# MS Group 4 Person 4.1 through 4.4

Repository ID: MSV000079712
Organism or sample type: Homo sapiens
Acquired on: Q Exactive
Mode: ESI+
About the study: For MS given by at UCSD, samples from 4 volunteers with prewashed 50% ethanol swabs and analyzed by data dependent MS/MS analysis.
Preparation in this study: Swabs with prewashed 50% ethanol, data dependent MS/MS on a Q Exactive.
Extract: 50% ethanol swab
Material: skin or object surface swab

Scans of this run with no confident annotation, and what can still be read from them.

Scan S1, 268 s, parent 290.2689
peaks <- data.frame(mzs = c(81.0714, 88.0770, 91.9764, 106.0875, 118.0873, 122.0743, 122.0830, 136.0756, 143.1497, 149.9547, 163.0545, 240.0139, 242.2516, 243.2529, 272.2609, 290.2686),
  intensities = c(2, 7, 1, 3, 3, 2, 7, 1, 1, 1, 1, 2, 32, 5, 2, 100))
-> Best ion formula, uncertain: C16H36NO3+. This ion alone may not settle the call.

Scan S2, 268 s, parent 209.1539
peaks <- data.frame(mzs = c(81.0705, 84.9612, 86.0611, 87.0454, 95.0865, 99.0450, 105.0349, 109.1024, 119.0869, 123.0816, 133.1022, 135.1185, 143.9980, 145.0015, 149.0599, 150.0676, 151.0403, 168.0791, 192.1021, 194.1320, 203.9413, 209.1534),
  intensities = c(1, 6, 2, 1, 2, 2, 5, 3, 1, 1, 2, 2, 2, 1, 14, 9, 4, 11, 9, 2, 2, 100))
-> Best ion formula, uncertain: C13H21O2+. A better scan would help confirm this.

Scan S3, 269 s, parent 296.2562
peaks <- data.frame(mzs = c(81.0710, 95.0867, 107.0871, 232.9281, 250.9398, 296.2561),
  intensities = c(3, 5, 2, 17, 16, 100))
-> The ion is C16H35NNaO2+. This ion alone may not settle the call.

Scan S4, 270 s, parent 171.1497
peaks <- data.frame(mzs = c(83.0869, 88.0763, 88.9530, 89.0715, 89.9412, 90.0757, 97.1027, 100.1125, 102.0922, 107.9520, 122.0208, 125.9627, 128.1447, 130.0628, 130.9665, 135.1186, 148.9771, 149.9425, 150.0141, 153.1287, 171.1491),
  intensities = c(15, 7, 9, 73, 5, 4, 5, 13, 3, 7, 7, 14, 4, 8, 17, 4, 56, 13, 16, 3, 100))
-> Best ion formula, uncertain: C9H19N2O+.

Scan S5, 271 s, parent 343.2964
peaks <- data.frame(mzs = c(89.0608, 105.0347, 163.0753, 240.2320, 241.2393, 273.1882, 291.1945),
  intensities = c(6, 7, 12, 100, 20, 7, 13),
  assignment = c(NA, "C7H5O+", "C10H11O2+", "C15H30NO+", NA, NA, NA))
-> The ion is C19H39N2O3+. Likely class: Carboxylic acids and derivatives. A better scan would help confirm this. Confidence 0.97.

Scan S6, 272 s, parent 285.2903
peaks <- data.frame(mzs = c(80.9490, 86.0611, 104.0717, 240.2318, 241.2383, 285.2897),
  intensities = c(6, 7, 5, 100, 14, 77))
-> The ion is C17H37N2O+. A better scan would help confirm this.

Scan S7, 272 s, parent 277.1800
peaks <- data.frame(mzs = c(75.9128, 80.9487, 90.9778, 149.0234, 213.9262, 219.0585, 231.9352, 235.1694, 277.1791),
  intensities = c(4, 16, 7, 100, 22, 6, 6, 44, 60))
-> Losses from the precursor: C2H2O to 235.1694. Formula candidates: C17H25O3+ (48% of fragment height). If C17H25O3+: main product ions: 235.1694 C15H23O2+, 149.0234 C8H5O3+. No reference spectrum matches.

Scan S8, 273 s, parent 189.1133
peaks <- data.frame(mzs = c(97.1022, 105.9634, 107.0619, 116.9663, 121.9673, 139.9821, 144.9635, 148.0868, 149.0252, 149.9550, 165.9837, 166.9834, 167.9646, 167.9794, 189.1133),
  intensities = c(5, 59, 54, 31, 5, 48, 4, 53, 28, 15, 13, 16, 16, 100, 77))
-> Best ion formula, uncertain: C10H13N4+. This spectrum alone may not be enough to confirm it. Some main peaks are unassigned, so the spectrum may be mixed.

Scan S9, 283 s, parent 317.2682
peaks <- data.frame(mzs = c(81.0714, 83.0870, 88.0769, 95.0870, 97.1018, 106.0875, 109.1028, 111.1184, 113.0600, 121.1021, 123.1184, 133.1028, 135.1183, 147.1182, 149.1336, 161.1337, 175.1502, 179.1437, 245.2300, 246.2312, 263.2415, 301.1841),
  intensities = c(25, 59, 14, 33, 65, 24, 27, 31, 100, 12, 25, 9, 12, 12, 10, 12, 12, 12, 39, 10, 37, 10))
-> Best ion formula, uncertain: C18H37O4+. This ion alone may not settle the call.

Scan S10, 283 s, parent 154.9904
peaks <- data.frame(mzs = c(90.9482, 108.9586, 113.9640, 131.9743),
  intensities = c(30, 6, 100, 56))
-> Likely inorganic or metal-containing ion. Confidence 0.80.

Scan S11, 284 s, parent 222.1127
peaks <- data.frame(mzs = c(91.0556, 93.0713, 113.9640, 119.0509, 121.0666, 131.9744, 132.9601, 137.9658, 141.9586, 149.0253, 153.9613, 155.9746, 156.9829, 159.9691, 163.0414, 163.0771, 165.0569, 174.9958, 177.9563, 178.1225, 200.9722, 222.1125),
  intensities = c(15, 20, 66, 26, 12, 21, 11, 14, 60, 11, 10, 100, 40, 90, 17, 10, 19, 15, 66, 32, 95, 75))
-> Best ion formula, uncertain: C12H16NO3+. This spectrum alone may not be enough to confirm it. Some main peaks are unassigned, so the spectrum may be mixed.

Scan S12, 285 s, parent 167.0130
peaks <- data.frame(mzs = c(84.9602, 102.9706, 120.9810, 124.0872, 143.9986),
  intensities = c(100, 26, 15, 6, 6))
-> Likely inorganic or metal-containing ion. Confidence 0.80.

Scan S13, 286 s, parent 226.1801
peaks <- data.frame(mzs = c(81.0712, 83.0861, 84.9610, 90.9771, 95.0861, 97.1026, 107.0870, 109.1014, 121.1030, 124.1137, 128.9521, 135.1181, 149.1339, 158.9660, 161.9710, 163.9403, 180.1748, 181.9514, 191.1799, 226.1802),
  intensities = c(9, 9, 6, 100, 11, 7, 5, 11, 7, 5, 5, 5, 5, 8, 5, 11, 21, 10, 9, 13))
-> Best ion formula, uncertain: C13H24NO2+. This spectrum alone may not be enough to confirm it. Some main peaks are unassigned, so the spectrum may be mixed.

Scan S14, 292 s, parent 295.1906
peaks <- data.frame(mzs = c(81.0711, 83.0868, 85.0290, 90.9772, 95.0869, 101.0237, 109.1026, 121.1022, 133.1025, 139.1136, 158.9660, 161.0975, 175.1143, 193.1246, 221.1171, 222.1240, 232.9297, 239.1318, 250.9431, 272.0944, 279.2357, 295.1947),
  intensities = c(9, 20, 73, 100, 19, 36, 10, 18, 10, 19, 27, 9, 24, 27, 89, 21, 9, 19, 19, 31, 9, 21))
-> The ion is C17H27O4+.

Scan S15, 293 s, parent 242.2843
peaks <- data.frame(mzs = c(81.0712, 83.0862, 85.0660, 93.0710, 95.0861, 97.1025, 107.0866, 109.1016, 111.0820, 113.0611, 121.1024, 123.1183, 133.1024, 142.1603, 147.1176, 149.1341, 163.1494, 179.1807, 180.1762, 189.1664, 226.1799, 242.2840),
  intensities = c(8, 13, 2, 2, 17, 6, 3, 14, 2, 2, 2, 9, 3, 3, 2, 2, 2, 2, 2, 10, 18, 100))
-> Best ion formula, uncertain: C16H36N+.
